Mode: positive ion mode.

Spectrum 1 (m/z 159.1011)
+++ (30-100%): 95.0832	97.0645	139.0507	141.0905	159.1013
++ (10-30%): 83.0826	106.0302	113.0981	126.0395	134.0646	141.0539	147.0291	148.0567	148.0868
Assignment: Best ion formula, uncertain: C8H15O3+. Much of the strong signal is not assigned to this ion. tR 133 s.

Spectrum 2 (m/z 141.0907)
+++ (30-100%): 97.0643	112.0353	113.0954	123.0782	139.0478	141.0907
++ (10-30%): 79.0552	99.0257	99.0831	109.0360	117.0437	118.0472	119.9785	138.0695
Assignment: The ion is C8H13O2+. tR 134 s.

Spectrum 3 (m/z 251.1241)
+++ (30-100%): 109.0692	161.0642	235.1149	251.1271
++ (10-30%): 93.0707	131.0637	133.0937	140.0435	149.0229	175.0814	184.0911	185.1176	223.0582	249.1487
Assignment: Best ion formula, uncertain: C12H20NaO4+. A better scan would help confirm this. Much of the strong signal is not assigned to this ion. tR 134 s.

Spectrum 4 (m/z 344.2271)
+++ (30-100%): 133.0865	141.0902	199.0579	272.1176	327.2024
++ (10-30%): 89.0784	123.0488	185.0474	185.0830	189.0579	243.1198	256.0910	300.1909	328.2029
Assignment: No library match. No confident formula. By mass alone: 133.0865 C6H13O3+. tR 137 s.

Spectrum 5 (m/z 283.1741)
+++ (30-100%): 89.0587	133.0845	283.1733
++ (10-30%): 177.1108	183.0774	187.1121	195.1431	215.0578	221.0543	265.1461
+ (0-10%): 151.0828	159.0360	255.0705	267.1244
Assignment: Best ion formula, uncertain: C12H27O7+. A better scan would help confirm this. tR 138 s.

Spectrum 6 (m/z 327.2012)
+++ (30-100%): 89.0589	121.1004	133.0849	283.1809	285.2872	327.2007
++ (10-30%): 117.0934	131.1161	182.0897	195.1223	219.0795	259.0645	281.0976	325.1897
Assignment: [M+H]+ of C14H30O8; best candidate, uncertain: heptaethylene glycol, OCCOCCOCCOCCOCCOCCOCCO. Much of the strong signal is not assigned to this ion. tR 138 s.

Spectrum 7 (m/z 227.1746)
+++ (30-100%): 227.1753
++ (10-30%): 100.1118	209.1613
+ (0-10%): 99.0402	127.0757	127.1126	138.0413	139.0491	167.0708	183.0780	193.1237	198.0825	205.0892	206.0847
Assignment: Best ion formula, uncertain: C12H23N2O2+. The call may need more than this one scan. tR 141 s.

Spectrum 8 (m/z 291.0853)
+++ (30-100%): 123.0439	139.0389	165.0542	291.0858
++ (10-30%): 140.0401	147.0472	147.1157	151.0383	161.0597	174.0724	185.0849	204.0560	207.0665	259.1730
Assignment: Best ion formula, uncertain: C15H15O6+. Class: Flavonoids. tR 141 s.
Possible structures for C15H14O6 [M+H]+ (probability): 0.24 epicatechin, Oc1cc(O)c2c(c1)OC(c1ccc(O)c(O)c1)C(O)C2; 0.03 3`,4,4`,5,7-Pentahydroxyflavan, Oc1cc(O)c2c(c1)OC(c1ccc(O)c(O)c1)CC2O; 0.03 2-(2,3-dihydroxyphenyl)-3,4-dihydro-2H-chromene-3,5,7-triol, Oc1cc(O)c2c(c1)OC(c1cccc(O)c1O)C(O)C2; 0.70 something else

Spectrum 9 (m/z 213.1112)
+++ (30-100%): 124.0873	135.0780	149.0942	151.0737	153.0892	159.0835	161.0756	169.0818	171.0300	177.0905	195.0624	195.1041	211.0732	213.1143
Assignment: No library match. No confident formula. Precursor loses 2 H2O to 177.0905, C2H4O2 to 153.0892, CH2O2 + H2O to 149.0942. tR 141 s.

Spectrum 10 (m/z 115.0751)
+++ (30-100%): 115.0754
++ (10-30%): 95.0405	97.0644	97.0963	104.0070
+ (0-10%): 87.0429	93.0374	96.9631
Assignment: C6H11O2+; most likely C6H10O2 as [M+H]+. No structure assigned. tR 142 s.

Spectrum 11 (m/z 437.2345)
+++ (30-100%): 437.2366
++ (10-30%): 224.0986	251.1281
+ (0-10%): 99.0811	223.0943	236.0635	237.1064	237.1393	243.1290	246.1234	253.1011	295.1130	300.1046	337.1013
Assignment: Best ion formula, uncertain: C18H38NaO10+. This ion alone may not settle the call. tR 145 s.

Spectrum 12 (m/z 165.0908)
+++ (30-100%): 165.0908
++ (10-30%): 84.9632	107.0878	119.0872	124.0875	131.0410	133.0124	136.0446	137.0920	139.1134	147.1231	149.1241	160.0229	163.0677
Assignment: C10H13O2+; most likely C10H12O2 as [M+H]+. No structure assigned. Much of the strong signal is not assigned to this ion. tR 145 s.

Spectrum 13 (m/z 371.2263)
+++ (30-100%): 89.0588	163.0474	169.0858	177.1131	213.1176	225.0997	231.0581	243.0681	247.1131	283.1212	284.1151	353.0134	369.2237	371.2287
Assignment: Best ion formula, uncertain: C16H35O9+. A better scan would help confirm this. Much of the strong signal is not assigned to this ion. tR 146 s.

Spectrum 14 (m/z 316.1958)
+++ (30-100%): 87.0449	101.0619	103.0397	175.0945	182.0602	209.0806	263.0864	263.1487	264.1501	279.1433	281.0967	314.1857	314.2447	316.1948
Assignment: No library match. No confident formula. By mass alone: 103.0397 C4H7O3+, 87.0449 C4H7O2+. tR 148 s.

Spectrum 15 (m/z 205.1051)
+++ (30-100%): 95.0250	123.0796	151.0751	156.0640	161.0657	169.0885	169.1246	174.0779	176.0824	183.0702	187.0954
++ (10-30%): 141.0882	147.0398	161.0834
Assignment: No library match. No confident formula. Precursor loses H2O to 187.0954, CH2O2 + H2O to 141.0882. tR 148 s.

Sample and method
Listed for the study as a whole: Homo sapiens, environmental samples
Instrument: maXis
Preparation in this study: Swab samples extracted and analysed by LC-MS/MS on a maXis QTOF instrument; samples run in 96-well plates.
Sample metadata: material: house wall surface
Study: Amazon skin and environmental samples
MassIVE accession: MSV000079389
